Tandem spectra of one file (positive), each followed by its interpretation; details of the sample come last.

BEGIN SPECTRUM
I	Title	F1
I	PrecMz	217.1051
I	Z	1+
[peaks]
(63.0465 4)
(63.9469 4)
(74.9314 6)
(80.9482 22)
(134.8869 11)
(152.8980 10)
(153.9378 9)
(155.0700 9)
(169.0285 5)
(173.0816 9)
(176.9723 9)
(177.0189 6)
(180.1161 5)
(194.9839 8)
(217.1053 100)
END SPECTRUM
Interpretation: Reads as inorganic or metal-containing ion. This scan alone may not settle the call. Confidence 0.78. Observed at 4.5 min.

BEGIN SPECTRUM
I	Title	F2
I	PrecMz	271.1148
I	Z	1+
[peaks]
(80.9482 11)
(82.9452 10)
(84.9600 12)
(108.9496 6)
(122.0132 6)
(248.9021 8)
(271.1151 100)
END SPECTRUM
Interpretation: Ion formula C11H20NaO6+; adduct and structure open. Another ion of the same compound would help confirm this. Observed at 4.5 min.

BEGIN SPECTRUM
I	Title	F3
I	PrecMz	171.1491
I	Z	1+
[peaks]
(55.0546 3) "C4H7+"
(69.0702 3) "C5H9+"
(72.0446 55) "C3H6NO+"
(72.0811 4) "C4H10N+"
(83.0857 12) "C6H11+"
(84.9599 3)
(88.9526 64)
(89.0710 73) "C3H9N2O+"
(89.9399 9)
(100.1121 71) "C6H14N+"
(106.9635 17)
(107.0854 3) "C8H11+"
(107.9503 15)
(113.1074 9) "C6H13N2+"
(124.9737 4)
(125.9610 15)
(130.0610 19)
(130.9666 32)
(142.1467 37)
(148.9771 73)
(171.1491 100) "precursor"
END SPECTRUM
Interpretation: Likely formula C9H18N2O ([M+H]+, ion C9H19N2O+). Confidence 0.90. Observed at 4.5 min.
Candidates for C9H18N2O [M+H]+, with the chance of each: 0.16 3-Cyclohexyl-1,1-dimethylurea, CN(C)C(=O)NC1CCCCC1; 0.04 1-Cyclohexyl-3-ethylurea, CCNC(=O)NC1CCCCC1; 0.80 other

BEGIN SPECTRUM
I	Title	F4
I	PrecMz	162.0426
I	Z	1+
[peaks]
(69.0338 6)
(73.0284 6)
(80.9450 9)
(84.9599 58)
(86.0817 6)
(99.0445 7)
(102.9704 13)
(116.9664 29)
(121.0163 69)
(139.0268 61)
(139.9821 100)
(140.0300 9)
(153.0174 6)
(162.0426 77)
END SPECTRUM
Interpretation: Mass differences fit C3H9N to 102.9704. Fragments with one fitting formula: 69.0338 C4H5O+. No confident formula. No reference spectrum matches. Observed at 4.6 min.

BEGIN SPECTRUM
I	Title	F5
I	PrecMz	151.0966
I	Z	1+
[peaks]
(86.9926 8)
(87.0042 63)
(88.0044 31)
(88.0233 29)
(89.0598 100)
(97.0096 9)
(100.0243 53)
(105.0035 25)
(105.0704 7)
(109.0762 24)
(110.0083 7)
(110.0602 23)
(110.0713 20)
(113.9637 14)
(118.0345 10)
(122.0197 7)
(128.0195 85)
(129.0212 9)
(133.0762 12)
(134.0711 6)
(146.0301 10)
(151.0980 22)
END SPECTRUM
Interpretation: Tentatively Triethylene glycol, OCCOCCOCCO or a related isomer (C6H14O4, [M+H]+). Some main peaks are unassigned, so the spectrum may be mixed. Observed at 4.6 min.

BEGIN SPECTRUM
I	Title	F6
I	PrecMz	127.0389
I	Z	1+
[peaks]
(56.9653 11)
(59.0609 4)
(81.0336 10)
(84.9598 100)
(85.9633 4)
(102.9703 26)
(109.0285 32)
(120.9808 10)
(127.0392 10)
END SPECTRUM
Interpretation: Ion formula probably C6H7O3+. Some main peaks are unassigned, so the spectrum may be mixed. Observed at 4.6 min.

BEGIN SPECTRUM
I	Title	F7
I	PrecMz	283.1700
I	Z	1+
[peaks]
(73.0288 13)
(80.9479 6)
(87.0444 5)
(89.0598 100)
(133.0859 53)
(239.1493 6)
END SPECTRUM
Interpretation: Fragments with one fitting formula: 89.0598 C4H9O2+, 87.0444 C4H7O2+, 73.0288 C3H5O2+. Often a marker: 89.0598 (polyethylene glycol unit); isomers are possible. No confident formula. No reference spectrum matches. Observed at 4.6 min.

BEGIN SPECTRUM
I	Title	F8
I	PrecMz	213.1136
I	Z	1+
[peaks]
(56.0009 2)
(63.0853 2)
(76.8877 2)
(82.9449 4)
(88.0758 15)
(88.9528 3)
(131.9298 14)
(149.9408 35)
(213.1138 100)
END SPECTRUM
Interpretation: Reads as inorganic or metal-containing ion. Confidence 0.80. Observed at 4.7 min.

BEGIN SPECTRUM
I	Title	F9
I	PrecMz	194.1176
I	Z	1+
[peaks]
(58.0656 17) "C3H8N+"
(89.0598 5)
(135.0441 56) "C8H7O2+"
(194.1176 100) "precursor"
END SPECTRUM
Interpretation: Tentatively (4-carboxyphenyl)methyl-trimethylazanium, C[N+](C)(C)Cc1ccc(C(=O)O)cc1 (C11H16NO2, [M]+). Confidence 0.58. Observed at 4.7 min.
Candidates for C11H16NO2 [M]+, with the chance of each: 0.58 (4-carboxyphenyl)methyl-trimethylazanium, C[N+](C)(C)Cc1ccc(C(=O)O)cc1; 0.06 (3-carboxyphenyl)methyl-trimethylazanium, C[N+](C)(C)Cc1cccc(C(=O)O)c1; 0.36 other

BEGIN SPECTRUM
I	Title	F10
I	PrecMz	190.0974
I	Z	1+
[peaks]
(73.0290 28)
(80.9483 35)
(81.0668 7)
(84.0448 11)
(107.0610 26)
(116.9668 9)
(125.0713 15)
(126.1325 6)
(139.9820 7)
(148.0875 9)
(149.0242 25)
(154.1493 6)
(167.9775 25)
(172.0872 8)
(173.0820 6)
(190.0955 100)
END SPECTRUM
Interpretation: Mass differences fit H2O to 172.0872, C2H2O to 148.0875. Fragments with one fitting formula: 84.0448 C4H6NO+. Often a marker: 84.0448 (glutamate or glutamine fragment); isomers are possible. No confident formula. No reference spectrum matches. Observed at 4.7 min.

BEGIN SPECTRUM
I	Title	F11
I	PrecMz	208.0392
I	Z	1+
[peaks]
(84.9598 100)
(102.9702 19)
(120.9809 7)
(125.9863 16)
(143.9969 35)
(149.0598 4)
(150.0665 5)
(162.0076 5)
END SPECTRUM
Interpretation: Probably not a sample metabolite as such: calcium adduct ion, CaC7H10N3O2+. Confidence 0.80. Observed at 4.7 min.

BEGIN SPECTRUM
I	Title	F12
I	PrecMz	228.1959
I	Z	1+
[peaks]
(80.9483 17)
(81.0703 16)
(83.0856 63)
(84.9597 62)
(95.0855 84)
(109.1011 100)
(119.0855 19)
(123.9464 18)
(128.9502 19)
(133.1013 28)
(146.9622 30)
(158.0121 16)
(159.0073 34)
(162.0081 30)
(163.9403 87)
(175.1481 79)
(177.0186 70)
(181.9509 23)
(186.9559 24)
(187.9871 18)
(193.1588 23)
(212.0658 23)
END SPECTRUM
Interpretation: Ion formula C13H26NO2+; adduct and structure open. This scan alone may not settle the call. Observed at 4.7 min.

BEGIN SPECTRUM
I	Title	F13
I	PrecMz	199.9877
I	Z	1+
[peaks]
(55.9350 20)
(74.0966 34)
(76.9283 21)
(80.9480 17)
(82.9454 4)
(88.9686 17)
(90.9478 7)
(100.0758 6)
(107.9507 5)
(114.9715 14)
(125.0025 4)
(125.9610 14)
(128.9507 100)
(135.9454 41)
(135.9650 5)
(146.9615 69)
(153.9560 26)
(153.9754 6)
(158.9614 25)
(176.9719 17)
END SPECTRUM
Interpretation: Reads as inorganic or metal-containing ion. Confidence 0.80. Observed at 4.7 min.

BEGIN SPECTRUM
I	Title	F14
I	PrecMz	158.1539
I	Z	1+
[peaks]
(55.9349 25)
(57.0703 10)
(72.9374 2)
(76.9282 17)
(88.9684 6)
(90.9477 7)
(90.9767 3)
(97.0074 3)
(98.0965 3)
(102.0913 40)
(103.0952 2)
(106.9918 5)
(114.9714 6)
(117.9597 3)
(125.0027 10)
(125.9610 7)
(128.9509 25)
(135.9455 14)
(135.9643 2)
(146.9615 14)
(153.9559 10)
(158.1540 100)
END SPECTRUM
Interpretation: Likely formula C9H19NO ([M+H]+, ion C9H20NO+). Observed at 4.7 min.

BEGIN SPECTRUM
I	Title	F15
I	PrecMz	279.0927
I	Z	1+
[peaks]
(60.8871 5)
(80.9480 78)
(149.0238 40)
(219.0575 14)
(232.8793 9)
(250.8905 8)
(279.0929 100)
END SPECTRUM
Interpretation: Ion formula C18H16OP+; adduct and structure open. Some main peaks are unassigned, so the spectrum may be mixed. Observed at 4.7 min.

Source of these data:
Acquired on: Q Exactive
Study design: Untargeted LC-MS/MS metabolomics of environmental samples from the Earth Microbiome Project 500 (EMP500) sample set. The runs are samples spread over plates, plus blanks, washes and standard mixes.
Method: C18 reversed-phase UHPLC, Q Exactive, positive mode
Run type: blank
Dataset: EMP 500 Metabolomics
Keywords: EMP500, Earth Microbiome Project, Metabolomics
